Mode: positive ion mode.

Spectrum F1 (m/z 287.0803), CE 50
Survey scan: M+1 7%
[81.0699,275] [C6H9+]
[97.0045,406] [CH6O3P+]
[111.0209,243] [C2H8O3P+]
[116.9311,172]
[167.9067,175]
[177.0670,999] [C7H14O3P+]
[180.0817,679]
[181.0892,229]
Assignment: Best ion formula, uncertain: C9H21O6P2+. (p = 0.70). Observed at 3.0 min.
Candidates for C9H20O6P2 [M+H]+, with the chance of each: 37% CCC1(COP(C)(=O)OC)COP(C)(=O)OC1 | 63% other

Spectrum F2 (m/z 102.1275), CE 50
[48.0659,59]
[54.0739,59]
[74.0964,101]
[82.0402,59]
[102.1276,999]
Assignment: [M+H]+ of C6H15N; best candidate, uncertain: Triethylamine, CCN(CC)CC. Observed at 3.0 min.

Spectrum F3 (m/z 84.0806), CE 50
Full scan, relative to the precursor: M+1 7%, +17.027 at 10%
[42.0337,999] [C2H4N+ loss of C3H6]
[47.6227,141]
[49.7916,142]
[62.3404,174]
[65.9063,146]
[73.6125,145]
Assignment: Best ion formula, uncertain: C5H10N+. Possibly formed in the source. (p = 0.57). Observed at 3.0 min.

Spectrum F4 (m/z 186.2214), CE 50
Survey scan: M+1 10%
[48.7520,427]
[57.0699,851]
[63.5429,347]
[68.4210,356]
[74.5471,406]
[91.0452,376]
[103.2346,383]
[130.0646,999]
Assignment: Composition C12H28N+; not identified further. Some main peaks are unassigned, so the spectrum may be mixed. Observed at 3.0 min.

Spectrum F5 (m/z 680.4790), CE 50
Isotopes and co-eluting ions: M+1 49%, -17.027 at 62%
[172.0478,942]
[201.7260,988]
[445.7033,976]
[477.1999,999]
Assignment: Best ion formula, uncertain: C42H67NO4P+. Another ion of the same compound would help confirm this. Some main peaks are unassigned, so the spectrum may be mixed. Observed at 3.0 min.

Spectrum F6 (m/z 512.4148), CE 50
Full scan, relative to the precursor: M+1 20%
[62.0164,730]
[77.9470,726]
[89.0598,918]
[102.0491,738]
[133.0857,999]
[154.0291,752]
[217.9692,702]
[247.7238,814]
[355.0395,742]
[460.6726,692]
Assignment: Best ion formula, uncertain: C26H58NO8+. Some main peaks are unassigned, so the spectrum may be mixed. Observed at 3.0 min.

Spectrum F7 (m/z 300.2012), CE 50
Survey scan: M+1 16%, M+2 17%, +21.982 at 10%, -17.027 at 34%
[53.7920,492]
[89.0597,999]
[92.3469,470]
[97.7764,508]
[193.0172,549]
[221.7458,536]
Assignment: Best ion formula, uncertain: C12H30NO7+. Another ion of the same compound would help confirm this. Some main peaks are unassigned, so the spectrum may be mixed. Observed at 3.0 min.

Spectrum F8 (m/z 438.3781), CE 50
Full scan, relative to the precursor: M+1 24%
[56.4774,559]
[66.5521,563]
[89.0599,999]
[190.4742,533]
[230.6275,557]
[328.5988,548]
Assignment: Best ion formula, uncertain: C23H52NO6+. This scan alone may not settle the call. Some main peaks are unassigned, so the spectrum may be mixed. Observed at 3.0 min.

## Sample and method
MS platform: Thermo Orbitrap Exploris 240
Run details: run type: pooled QC; material: Red blood cells; chromatography: HILIC; Atlantis Premier BEH Z-HILIC (100 x 2.1mm, 1.7um)
Project: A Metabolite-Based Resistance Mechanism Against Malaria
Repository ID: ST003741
